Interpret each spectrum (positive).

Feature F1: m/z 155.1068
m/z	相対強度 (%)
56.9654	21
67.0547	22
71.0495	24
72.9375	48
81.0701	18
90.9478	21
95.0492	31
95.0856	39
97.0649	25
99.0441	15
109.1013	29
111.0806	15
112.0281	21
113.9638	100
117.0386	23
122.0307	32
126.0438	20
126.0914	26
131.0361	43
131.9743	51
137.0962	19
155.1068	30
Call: C9H15O2+; most likely C9H14O2 as [M+H]+. No structure assigned. Much of the strong signal is not assigned to this ion. Observed at 2.0 min.

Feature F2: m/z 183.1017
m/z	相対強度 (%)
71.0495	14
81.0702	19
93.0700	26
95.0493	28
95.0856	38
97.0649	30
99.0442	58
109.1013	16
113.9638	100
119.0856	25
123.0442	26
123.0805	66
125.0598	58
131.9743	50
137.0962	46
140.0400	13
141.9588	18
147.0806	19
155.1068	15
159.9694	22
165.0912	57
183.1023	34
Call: The ion is C10H15O3+. Observed at 2.0 min.
Fragment ions: 183.1023: C10H15O3+ (precursor) | 165.0912: C10H13O2+ | 155.1068: C9H15O2+ | 147.0806: C10H11O+ | 137.0962: C9H13O+ | 125.0598: C7H9O2+ | 123.0442: C7H7O2+ | 119.0856: C9H11+ | 109.1013: C8H13+ | 99.0442: C5H7O2+ | 97.0649: C6H9O+ | 95.0856: C7H11+ | 95.0493: C6H7O+ | 93.0700: C7H9+ | 81.0702: C6H9+ | 71.0495: C4H7O+

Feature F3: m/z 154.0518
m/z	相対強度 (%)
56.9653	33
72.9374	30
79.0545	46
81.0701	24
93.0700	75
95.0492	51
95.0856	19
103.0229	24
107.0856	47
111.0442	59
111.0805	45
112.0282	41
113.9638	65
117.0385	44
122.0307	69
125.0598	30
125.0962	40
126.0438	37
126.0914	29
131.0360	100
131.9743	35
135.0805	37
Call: By mass alone: 111.0442 C6H7O2+, 79.0545 C6H7+. No formula scored well. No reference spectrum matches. Observed at 2.1 min.

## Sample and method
Source: Homo sapiens
Instrument: Q Exactive
Study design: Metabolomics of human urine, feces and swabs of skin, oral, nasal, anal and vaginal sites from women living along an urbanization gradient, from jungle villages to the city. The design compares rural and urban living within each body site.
Extract: ethanol-water (9:1)
Material: arm skin
Clinical group: healthy
Method: C18 positive ESI, Q Exactive
Study: Amerindians UrbanizationGradient
